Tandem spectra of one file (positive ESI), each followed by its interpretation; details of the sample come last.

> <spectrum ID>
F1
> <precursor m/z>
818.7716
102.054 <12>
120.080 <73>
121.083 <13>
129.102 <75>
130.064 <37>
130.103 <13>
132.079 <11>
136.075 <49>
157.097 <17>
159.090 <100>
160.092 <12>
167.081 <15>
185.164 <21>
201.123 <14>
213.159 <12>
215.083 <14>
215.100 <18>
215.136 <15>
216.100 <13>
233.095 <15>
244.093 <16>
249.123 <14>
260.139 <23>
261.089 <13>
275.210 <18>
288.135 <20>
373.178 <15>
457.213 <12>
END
Low-mass fragments fit 102.054 C4H8NO2+. Formula: undetermined. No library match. Retention time: 6.0 min.

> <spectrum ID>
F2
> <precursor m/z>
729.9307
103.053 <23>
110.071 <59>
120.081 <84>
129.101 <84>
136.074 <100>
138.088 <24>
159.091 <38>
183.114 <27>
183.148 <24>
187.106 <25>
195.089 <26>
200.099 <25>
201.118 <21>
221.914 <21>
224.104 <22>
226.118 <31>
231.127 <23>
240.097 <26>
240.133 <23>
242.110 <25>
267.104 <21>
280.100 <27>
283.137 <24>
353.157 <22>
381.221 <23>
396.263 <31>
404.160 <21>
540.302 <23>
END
Low-mass fragments fit 159.091 C10H11N2+, 120.081 C8H10N+. Possible markers: 159.091 (tryptophan immonium), 120.081 (phenylalanine immonium). Formula: undetermined. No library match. Retention time: 6.6 min.

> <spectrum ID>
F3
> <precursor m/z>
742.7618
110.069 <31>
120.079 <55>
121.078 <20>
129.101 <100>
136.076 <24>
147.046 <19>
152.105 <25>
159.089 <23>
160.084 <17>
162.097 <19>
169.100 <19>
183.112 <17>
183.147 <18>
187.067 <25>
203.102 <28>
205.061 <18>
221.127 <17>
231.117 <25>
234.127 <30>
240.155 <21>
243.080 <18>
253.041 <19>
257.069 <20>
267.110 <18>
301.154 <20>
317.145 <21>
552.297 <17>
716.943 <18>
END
Low-mass fragments fit 136.076 C8H10NO+. Possible markers: 136.076 (tyrosine immonium). Formula: undetermined. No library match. Retention time: 6.6 min.

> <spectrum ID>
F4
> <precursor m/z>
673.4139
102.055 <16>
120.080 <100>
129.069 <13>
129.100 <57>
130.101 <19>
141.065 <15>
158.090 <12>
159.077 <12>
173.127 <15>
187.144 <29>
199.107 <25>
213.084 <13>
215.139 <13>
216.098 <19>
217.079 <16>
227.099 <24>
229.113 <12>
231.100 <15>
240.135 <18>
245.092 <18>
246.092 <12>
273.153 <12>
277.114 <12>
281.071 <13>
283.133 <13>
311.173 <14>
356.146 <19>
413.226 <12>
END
Low-mass fragments fit 102.055 C4H8NO2+. Formula: undetermined. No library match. Retention time: 6.7 min.

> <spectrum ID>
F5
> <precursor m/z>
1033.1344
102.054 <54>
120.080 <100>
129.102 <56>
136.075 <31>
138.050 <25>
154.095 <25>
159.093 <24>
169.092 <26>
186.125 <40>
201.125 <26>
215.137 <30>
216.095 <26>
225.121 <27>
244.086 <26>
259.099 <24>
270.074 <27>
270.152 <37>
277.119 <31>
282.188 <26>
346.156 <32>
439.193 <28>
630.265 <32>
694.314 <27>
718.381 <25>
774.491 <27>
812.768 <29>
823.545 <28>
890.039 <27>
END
Low-mass fragments fit 120.080 C8H10N+, 102.054 C4H8NO2+. Possible markers: 120.080 (phenylalanine immonium). Formula: undetermined. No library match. Retention time: 6.7 min.

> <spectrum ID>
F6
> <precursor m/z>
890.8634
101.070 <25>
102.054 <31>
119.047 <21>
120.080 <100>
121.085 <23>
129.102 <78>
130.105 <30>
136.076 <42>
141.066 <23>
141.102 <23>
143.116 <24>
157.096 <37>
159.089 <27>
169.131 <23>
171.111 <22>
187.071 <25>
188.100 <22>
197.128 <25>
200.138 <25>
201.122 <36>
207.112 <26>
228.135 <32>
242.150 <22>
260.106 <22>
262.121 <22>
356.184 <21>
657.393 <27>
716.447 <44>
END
Low-mass fragments fit 120.080 C8H10N+, 102.054 C4H8NO2+, 101.070 C4H9N2O+. Possible markers: 120.080 (phenylalanine immonium). Formula: undetermined. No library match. Retention time: 6.8 min.

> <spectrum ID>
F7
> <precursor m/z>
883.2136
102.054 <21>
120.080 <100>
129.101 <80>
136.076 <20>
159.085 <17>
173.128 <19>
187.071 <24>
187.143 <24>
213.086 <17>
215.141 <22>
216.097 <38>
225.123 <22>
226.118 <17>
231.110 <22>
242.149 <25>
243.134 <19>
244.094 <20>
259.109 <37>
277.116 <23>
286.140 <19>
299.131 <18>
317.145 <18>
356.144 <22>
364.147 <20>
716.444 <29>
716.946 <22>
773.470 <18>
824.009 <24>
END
Low-mass fragments fit 136.076 C8H10NO+, 120.080 C8H10N+, 102.054 C4H8NO2+. Possible markers: 136.076 (tyrosine immonium), 120.080 (phenylalanine immonium). Formula: undetermined. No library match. Retention time: 6.8 min.

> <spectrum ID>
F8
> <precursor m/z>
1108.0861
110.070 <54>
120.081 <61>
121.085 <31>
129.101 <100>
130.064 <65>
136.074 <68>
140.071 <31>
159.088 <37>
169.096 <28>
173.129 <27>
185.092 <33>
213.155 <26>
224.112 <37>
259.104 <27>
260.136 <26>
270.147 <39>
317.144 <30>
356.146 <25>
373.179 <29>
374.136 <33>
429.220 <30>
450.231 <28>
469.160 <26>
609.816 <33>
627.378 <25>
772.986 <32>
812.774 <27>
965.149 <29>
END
Low-mass fragments fit 121.085 C5H13O3+, 120.081 C8H10N+. Possible markers: 120.081 (phenylalanine immonium). Formula: undetermined. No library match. Retention time: 6.8 min.

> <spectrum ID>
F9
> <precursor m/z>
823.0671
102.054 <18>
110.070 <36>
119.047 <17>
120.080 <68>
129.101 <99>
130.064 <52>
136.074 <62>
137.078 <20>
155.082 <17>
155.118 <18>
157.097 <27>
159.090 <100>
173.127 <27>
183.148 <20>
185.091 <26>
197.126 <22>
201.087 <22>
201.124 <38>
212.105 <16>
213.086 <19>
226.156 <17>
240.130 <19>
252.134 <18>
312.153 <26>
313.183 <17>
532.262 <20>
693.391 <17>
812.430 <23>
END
Low-mass fragments fit 120.080 C8H10N+, 102.054 C4H8NO2+. Possible markers: 120.080 (phenylalanine immonium). Formula: undetermined. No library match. Retention time: 6.8 min.

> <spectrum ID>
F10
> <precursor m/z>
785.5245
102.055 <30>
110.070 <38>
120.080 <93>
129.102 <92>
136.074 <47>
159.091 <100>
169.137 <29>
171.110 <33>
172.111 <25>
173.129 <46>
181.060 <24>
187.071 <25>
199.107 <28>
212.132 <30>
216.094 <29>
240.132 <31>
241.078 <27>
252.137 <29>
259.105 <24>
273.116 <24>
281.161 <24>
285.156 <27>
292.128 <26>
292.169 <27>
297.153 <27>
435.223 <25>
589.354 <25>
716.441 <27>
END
Low-mass fragments fit 120.080 C8H10N+, 102.055 C4H8NO2+. Possible markers: 120.080 (phenylalanine immonium). Formula: undetermined. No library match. Retention time: 7.2 min.

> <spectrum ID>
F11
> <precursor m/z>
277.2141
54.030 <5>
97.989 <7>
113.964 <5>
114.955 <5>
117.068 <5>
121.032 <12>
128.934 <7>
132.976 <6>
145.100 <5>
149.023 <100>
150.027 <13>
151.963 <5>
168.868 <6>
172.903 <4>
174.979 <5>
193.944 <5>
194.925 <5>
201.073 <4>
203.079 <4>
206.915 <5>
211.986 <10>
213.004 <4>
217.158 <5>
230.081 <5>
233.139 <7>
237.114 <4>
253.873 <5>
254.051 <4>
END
Tentative composition C18H29O2+. This scan alone may not settle the call. Much of the strong signal is not assigned to this ion. Retention time: 9.8 min.

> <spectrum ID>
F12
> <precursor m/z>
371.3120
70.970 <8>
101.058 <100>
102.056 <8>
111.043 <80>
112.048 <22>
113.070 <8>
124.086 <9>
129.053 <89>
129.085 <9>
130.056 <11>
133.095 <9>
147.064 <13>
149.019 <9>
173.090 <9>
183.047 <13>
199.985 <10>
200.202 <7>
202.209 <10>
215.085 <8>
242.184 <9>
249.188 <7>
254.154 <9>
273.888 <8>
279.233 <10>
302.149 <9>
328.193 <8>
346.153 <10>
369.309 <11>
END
Ion formula C22H43O4+; adduct and structure open. This scan alone may not settle the call. Much of the strong signal is not assigned to this ion. Retention time: 12.7 min.

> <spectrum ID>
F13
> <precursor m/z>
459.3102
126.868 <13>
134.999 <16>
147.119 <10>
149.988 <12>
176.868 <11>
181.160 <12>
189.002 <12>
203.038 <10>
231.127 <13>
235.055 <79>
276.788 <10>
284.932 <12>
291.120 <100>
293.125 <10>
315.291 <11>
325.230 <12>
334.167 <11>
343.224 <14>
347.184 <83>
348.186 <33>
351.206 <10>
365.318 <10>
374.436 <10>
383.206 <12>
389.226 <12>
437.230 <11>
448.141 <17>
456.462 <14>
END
Tentative composition C28H43O5+. Retention time: 13.0 min.

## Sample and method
Source: Homo sapiens
Mass spectrometer: maXis
Material: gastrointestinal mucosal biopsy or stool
Method: aqueous extract, maXis
Study: Human dataset
Keywords: Human, Gastrointestinal tract
